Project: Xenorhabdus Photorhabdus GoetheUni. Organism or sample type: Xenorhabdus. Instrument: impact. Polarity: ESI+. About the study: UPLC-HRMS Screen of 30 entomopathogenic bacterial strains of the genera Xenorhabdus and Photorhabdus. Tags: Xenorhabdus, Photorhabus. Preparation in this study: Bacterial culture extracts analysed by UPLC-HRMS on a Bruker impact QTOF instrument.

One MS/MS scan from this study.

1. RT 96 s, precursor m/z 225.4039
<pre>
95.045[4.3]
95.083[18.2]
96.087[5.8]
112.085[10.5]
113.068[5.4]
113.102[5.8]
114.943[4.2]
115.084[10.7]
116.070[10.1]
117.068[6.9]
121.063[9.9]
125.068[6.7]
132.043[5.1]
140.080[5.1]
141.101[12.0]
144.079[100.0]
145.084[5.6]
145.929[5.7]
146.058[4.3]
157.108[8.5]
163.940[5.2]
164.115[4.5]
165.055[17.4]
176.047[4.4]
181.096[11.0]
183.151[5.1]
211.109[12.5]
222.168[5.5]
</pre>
Unknown.
